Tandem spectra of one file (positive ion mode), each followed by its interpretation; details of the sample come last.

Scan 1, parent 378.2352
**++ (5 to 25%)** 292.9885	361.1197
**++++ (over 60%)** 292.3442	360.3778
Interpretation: Best ion formula, uncertain: C20H32N3O4+. This scan alone may not settle the call. Much of the strong signal is not assigned to this ion. Elutes at 392 s.

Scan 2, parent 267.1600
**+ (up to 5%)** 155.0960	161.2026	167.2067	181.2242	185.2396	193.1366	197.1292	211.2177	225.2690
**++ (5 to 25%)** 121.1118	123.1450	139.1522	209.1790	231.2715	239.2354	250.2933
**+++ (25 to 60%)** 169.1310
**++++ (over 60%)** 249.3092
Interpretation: Best ion formula, uncertain: C15H23O4+. This scan alone may not settle the call. Much of the strong signal is not assigned to this ion. Elutes at 393 s.

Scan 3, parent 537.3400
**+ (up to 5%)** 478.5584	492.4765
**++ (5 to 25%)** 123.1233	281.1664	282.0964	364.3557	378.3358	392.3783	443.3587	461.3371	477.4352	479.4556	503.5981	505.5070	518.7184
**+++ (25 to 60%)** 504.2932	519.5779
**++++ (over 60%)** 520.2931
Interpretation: Reads as siloxane background ion. This scan alone may not settle the call. Confidence 0.93. Elutes at 394 s.

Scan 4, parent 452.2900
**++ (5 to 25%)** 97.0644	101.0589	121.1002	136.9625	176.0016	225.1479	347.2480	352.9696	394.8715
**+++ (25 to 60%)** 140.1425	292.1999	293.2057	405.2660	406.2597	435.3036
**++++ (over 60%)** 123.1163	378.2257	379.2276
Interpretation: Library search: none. Formula: undetermined. By mass alone: 140.1425 C9H18N+, 123.1163 C9H15+. Elutes at 394 s.

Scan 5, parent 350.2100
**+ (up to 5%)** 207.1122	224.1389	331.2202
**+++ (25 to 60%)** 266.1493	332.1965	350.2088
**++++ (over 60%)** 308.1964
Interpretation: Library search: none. Ranked ion formulas (unconfirmed): C16H33NO5P+ 0.66. Top candidate: [M+H]+ of C16H32NO5P. Assuming C16H33NO5P+: peaks explained: 332.1965 C16H31NO4P+, 308.1964 C14H31NO4P+, 266.1493 C11H25NO4P+. Elutes at 396 s.

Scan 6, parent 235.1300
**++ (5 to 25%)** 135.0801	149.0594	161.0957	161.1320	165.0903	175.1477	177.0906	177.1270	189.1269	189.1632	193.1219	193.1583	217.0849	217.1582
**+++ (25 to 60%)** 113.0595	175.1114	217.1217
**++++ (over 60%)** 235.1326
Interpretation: Best ion formula, uncertain: C14H19O3+. This ion alone may not settle the call. Confidence 0.84. Elutes at 398 s.
Peak assignments: 235.1326: C14H19O3+ precursor; 217.1217: C14H17O2+; 193.1219: C12H17O2+; 189.1269: C13H17O+; 177.1270: C12H17O+; 177.0906: C11H13O2+; 175.1114: C12H15O+; 165.0903: C10H13O2+; 161.1320: C12H17+; 161.0957: C11H13O+; 149.0594: C9H9O2+; 135.0801: C9H11O+; 113.0595: C6H9O2+

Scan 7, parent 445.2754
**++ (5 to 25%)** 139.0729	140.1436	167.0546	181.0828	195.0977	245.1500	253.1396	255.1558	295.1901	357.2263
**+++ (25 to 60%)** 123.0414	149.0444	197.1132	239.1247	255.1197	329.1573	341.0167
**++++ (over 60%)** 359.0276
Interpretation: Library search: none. Formula: undetermined. By mass alone: 140.1436 C9H18N+. Elutes at 400 s.

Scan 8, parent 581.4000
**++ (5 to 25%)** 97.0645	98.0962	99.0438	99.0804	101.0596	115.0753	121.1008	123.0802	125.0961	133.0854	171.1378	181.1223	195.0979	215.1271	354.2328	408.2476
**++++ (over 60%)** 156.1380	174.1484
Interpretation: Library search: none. Formula: undetermined. By mass alone: 121.1008 C9H13+, 98.0962 C6H12N+. Elutes at 405 s.

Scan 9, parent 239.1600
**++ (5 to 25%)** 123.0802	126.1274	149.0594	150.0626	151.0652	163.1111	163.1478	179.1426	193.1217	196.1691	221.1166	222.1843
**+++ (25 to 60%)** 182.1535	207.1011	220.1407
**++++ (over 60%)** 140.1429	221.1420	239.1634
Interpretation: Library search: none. Formula: undetermined. Elutes at 409 s.

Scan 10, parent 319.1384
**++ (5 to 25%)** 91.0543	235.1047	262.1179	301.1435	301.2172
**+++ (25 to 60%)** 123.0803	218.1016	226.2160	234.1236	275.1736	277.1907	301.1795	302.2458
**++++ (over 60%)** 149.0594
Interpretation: Best ion formula, uncertain: C14H23O8+. This scan alone may not settle the call. Elutes at 410 s.

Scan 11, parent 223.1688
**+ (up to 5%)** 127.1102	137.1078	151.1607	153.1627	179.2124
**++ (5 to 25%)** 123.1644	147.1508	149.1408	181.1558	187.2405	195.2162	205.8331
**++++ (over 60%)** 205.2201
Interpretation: The ion is C14H23O2+. This scan alone may not settle the call. Much of the strong signal is not assigned to this ion. Elutes at 411 s.

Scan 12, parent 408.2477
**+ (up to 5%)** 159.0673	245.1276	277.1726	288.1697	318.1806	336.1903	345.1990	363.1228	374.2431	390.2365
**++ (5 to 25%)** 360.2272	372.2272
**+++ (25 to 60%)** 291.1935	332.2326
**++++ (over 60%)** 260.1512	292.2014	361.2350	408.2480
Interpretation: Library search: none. Ranked ion formulas (unconfirmed): C21H34N3O5+ 0.48. Elutes at 413 s.

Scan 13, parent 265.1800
**+ (up to 5%)** 109.1009	111.0802	119.0488	121.1008	123.0801	129.0541	137.0592	191.1065	247.1319
**++ (5 to 25%)** 137.0957	149.0592	151.0725	219.1737	229.1582	233.0801	235.1658	247.1686
**++++ (over 60%)** 265.1768
Interpretation: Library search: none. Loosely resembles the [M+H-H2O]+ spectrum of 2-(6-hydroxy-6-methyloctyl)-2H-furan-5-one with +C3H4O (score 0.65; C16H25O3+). Ranked ion formulas (unconfirmed): C16H25O3+ 0.81. Assuming C16H25O3+: main product ions: 247.1686 C16H23O2+, 229.1582 C16H21O+, 219.1737 C15H23O+, 191.1065 C12H15O2+, 149.0592 C9H9O2+, 137.0957 C9H13O+, 137.0592 C8H9O2+, 129.0541 C6H9O3+, 123.0801 C8H11O+, 121.1008 C9H13+, 119.0488 C8H7O+, 111.0802 C7H11O+, 109.1009 C8H13+. Mass differences fit H2O to 247.1686, 2 H2O to 229.1582. Elutes at 415 s.

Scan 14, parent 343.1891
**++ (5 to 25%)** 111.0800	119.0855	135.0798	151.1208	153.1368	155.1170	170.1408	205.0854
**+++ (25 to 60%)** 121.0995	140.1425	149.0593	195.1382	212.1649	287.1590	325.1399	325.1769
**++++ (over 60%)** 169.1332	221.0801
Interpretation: Best ion formula, uncertain: C21H27O4+. Elutes at 415 s.

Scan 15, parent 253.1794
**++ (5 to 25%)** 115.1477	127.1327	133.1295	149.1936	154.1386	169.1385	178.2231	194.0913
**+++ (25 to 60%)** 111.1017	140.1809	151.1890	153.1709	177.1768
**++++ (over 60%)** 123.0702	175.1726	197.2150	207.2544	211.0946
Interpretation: Best ion formula, uncertain: C15H25O3+. This scan alone may not settle the call. Much of the strong signal is not assigned to this ion. Elutes at 417 s.

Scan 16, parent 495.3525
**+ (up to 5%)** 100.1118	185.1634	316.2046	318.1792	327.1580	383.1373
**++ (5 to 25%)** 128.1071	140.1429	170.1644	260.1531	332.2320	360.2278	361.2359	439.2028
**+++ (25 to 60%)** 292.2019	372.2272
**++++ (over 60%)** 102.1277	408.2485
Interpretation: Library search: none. Formula: undetermined. By mass alone: 140.1429 C9H18N+, 102.1277 C6H16N+. Elutes at 419 s.

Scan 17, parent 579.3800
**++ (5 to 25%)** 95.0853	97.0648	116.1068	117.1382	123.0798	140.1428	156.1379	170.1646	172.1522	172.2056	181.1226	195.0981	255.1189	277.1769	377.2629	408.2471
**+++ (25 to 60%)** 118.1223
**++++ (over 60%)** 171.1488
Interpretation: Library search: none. Formula: undetermined. By mass alone: 172.2056 C11H26N+, 140.1428 C9H18N+, 118.1223 C6H16NO+, 117.1382 C6H17N2+, 95.0853 C7H11+. Elutes at 420 s.

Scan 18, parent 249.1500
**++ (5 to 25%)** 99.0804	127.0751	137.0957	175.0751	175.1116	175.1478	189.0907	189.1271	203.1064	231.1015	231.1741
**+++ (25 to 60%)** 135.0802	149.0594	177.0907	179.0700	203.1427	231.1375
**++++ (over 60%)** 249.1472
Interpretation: Likely formula C15H20O3 ([M+H]+, ion C15H21O3+). Confidence 0.71. Elutes at 423 s.
Peak assignments: 249.1472: C15H21O3+ precursor; 231.1375: C15H19O2+; 203.1427: C14H19O+; 203.1064: C13H15O2+; 189.1271: C13H17O+; 189.0907: C12H13O2+; 179.0700: C10H11O3+; 177.0907: C11H13O2+; 175.1478: C13H19+; 175.1116: C12H15O+; 175.0751: C11H11O2+; 149.0594: C9H9O2+; 137.0957: C9H13O+; 135.0802: C9H11O+; 127.0751: C7H11O2+; 99.0804: C6H11O+

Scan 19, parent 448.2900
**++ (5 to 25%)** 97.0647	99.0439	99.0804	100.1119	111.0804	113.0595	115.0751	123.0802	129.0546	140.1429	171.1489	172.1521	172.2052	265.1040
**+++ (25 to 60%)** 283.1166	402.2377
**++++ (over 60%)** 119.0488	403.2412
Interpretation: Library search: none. Formula: undetermined. By mass alone: 172.2052 C11H26N+, 140.1429 C9H18N+, 100.1119 C6H14N+. Elutes at 426 s.

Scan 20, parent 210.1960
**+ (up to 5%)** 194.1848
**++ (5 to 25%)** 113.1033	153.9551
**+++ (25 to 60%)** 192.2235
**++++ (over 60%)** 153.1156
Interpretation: The ion is C12H24N3+. This scan alone may not settle the call. Much of the strong signal is not assigned to this ion. Elutes at 427 s.

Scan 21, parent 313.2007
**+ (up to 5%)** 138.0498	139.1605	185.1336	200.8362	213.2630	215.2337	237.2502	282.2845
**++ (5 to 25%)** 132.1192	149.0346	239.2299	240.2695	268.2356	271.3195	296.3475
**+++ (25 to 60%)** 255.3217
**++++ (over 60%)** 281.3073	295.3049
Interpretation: Best ion formula, uncertain: C17H29O5+. This scan alone may not settle the call. Much of the strong signal is not assigned to this ion. Elutes at 429 s.

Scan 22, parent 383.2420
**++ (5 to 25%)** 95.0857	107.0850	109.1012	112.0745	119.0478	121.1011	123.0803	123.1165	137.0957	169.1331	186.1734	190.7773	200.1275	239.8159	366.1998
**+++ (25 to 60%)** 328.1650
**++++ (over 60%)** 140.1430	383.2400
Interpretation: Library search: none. Formula: undetermined. By mass alone: 140.1430 C9H18N+, 123.1165 C9H15+, 121.1011 C9H13+, 109.1012 C8H13+, 107.0850 C8H11+, 95.0857 C7H11+. Elutes at 430 s.

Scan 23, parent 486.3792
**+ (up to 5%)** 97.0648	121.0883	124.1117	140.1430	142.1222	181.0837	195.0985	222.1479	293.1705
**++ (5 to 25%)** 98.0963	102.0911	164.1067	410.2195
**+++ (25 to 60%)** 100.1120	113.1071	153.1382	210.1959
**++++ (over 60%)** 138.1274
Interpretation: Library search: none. Formula: undetermined. By mass alone: 153.1382 C9H17N2+, 138.1274 C9H16N+, 113.1071 C6H13N2+, 100.1120 C6H14N+, 98.0963 C6H12N+. Elutes at 431 s.

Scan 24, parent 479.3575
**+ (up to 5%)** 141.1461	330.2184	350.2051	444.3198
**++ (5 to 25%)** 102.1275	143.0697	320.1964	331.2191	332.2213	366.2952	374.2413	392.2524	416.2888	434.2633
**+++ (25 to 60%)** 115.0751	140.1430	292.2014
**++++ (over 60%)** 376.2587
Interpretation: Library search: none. Formula: undetermined. By mass alone: 140.1430 C9H18N+, 102.1275 C6H16N+. Elutes at 433 s.

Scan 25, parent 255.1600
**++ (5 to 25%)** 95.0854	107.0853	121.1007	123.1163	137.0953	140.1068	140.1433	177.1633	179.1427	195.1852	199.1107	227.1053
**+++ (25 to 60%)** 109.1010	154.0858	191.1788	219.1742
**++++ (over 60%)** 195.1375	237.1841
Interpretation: Best ion formula, uncertain: C14H23O4+. This spectrum alone may not be enough to confirm it. Elutes at 434 s.

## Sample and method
Species: Homo sapiens
Instrument: LTQ Orbitrap Velos
Method: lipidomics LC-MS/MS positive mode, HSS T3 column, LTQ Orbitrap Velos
Treatment: mock infection
Time: 0 h
Material: primary human airway epithelial cells
Project: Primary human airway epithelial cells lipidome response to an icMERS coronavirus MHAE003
